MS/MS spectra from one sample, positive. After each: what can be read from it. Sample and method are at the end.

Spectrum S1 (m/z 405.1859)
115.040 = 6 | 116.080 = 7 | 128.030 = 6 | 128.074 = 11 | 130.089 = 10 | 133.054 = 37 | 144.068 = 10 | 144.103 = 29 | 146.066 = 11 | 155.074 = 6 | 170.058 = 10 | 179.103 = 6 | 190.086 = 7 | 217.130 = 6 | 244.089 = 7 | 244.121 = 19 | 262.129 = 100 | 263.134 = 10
Fragments with one fitting formula: 115.040 C5H7O3+. Retention 1.2 min.

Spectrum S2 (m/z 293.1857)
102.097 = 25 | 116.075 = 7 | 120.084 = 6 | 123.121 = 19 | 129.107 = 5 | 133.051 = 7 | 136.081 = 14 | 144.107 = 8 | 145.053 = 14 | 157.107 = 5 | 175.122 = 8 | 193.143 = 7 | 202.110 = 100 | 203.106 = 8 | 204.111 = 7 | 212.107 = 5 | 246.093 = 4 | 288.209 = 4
Tentative composition C16H25N2O3+. Estimated probability 0.69. Retention 2.6 min.
Fragment ions: 145.053 = C9H7NO+•; 202.110 = C12H14N2O+•; 212.107 = C14H14NO+ loss of C2H11NO2

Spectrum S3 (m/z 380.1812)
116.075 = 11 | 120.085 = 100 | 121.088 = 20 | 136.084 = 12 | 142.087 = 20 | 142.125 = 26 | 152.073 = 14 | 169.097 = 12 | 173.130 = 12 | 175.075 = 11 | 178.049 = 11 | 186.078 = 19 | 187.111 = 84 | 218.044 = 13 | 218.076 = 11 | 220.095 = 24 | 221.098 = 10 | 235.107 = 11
Tentative composition C18H26N3O6+. Estimated probability 0.58. Retention 2.8 min.
Ranked candidates for C18H25N3O6 [M+H]+: Val-Asp-Phe, CC(C)C(N)C(=O)NC(CC(=O)O)C(=O)NC(Cc1ccccc1)C(=O)O (9%); Asp-Val-Phe, CC(C)C(NC(=O)C(N)CC(=O)O)C(=O)NC(Cc1ccccc1)C(=O)O (7%); Phe-Asp-Val, CC(C)C(NC(=O)C(CC(=O)O)NC(=O)C(N)Cc1ccccc1)C(=O)O (3%); none of these (81%)
Fragment ions: 142.087 = C7H12NO2+; 173.130 = C8H17N2O2+; 175.075 = C11H11O2+; 186.078 = C8H12NO4+; 187.111 = C11H13N3+•; 218.044 = C6H8N3O6+

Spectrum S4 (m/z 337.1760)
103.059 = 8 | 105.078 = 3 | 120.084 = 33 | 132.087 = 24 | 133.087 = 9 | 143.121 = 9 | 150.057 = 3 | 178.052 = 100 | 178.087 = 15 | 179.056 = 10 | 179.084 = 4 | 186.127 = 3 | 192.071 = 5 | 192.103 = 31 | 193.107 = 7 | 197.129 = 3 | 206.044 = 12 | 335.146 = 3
Tentative composition C17H25N2O5+. Estimated probability 0.53. Retention 3.1 min.
Fragment ions: 178.052 = C9H8NO3+; 178.087 = C10H12NO2+; 192.103 = C11H14NO2+

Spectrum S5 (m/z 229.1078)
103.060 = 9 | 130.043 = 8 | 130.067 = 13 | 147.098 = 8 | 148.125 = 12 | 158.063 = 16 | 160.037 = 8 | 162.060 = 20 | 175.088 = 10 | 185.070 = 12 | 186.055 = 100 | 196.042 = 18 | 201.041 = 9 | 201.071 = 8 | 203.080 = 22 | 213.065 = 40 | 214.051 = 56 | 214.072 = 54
Fragments with one fitting formula: 130.067 C9H8N+. Retention 3.4 min.

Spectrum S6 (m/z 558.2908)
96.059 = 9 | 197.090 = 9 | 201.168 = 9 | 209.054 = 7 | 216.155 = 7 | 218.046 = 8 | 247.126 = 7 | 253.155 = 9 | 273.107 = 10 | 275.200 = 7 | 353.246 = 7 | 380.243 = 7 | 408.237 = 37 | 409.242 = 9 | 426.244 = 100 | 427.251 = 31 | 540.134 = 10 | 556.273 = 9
Tentative composition C27H44NO11+. Estimated probability 0.55. Retention 4.3 min.
Fragment ions: 218.046 = C11H8NO4+; 275.200 = C18H27O2+; 426.244 = C26H34O5+•; 427.251 = C26H35O5+

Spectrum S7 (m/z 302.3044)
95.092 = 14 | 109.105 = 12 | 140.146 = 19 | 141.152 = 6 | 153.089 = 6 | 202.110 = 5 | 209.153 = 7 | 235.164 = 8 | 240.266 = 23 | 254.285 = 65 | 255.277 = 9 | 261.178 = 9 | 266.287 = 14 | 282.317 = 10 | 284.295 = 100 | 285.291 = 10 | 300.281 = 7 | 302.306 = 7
Likely formula C18H39NO2 ([M+H]+, ion C18H40NO2+). Estimated probability 0.82. Retention 5.9 min.
Fragment ions: 254.285 = C17H36N+ loss of CH4O2; 266.287 = C18H36N+ loss of 2 H2O; 284.295 = C18H38NO+ loss of H2O; 302.306 = C18H40NO2+ (precursor)

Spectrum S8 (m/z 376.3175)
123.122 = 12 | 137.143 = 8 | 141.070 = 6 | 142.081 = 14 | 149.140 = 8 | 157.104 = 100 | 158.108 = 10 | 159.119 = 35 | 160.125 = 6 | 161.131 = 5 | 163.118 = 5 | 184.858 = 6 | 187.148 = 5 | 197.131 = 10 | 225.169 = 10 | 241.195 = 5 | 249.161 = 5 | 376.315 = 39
Fragments with one fitting formula: 149.140 C5H17N4O+, 141.070 C11H9+. Retention 6.9 min.

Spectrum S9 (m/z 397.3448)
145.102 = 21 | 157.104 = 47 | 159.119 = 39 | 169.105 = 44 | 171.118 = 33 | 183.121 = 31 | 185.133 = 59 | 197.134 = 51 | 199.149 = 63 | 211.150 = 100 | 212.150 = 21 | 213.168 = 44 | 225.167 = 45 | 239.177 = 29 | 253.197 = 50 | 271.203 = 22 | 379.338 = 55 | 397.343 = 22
Neutral losses: H2O to 379.338. Fragments with one fitting formula: 171.118 C13H15+, 145.102 C11H13+. Formula candidates: C28H45O+ 0.46. Retention 7.4 min.

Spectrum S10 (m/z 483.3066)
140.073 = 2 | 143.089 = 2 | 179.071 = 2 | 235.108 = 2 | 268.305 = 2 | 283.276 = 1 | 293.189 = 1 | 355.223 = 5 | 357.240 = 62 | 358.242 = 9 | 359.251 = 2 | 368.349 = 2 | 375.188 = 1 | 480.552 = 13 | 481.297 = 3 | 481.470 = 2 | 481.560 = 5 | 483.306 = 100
Formula candidates: C25H43N2O7+ 0.09. Retention 7.4 min.

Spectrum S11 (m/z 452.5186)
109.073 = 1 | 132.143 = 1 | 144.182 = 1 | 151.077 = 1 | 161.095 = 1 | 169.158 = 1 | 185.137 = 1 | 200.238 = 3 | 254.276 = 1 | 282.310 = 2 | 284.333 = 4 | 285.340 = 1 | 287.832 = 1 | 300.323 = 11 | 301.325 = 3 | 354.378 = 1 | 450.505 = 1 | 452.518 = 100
Tentative composition C31H66N+. Retention 8.9 min.

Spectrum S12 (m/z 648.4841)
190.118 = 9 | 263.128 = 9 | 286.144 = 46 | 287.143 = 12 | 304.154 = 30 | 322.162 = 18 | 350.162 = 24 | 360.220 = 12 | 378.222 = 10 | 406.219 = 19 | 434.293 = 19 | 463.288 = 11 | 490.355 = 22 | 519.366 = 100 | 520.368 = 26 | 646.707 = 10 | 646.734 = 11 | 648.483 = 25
No confident match or formula. Retention 9.2 min.

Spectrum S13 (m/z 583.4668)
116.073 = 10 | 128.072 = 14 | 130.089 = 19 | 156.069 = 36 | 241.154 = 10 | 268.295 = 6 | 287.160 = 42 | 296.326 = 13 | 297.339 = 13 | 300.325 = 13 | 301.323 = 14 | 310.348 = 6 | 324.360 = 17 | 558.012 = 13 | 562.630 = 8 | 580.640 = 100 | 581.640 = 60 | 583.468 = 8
Fragments with one fitting formula: 128.072 C6H10NO2+. Retention 9.2 min.

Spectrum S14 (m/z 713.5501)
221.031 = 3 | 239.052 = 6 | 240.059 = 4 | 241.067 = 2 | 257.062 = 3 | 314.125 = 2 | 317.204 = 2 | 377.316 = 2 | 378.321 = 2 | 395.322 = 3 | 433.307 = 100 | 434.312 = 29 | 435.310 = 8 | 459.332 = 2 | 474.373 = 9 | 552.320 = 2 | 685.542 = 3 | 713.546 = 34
Tentative composition C46H74NaO4+. Class: Steroids and steroid derivatives. Estimated probability 0.63. Retention 9.8 min.
Ranked candidates for C46H74O4 [M+Na]+: CCCCCC=CCC=CCCCCCCCC(=O)OC1CCC2(C)C3CCC4(C)C(C(C)C=CC(C)C(C)C)CCC4C34C=CC2(C1)OO4 (30%); Erinarol B, CCCCCC=CCC=CCCCCCCCC(=O)OC1C2=C3CCC(C(C)C=CC(C)C(C)C)C3(C)CCC2C2(C)CCC(O)CC23OC13 (6%); CCCCCC=CCC=CCCCCCCCC(=O)OC1CCC2(C)C3CCC4(C)C(CCC4C(C)C=CC(C)C(C)C)C3=CC(=O)C2(O)C1 (in silico) (3%); none of these (61%)
Fragment ions: 433.307 = C28H42NaO2+; 713.546 = C46H74NaO4+ (precursor)

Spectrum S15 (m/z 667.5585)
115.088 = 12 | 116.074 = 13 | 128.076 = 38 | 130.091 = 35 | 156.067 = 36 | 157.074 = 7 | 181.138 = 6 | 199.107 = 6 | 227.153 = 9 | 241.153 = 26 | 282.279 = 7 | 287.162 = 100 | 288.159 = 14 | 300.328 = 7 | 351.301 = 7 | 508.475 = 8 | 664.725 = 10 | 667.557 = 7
Fragments with one fitting formula: 115.088 C5H11N2O+. Retention 11.1 min.

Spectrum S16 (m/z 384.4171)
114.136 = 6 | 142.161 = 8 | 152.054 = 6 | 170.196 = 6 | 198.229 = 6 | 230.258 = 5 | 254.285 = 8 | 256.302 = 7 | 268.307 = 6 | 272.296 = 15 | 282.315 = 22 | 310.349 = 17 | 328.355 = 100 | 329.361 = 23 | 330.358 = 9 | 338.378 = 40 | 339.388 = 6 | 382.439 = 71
Neutral losses: C2H6O to 338.378, C4H8 to 328.355. Fragments with one fitting formula: 142.161 C9H20N+. Retention 12.0 min.

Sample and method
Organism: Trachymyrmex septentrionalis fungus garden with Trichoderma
MS platform: impact
Study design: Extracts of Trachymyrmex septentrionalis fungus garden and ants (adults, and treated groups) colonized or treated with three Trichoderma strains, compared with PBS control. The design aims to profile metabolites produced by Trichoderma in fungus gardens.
Extract: dichloromethane-methanol 2:1
Material: fungus garden
Title: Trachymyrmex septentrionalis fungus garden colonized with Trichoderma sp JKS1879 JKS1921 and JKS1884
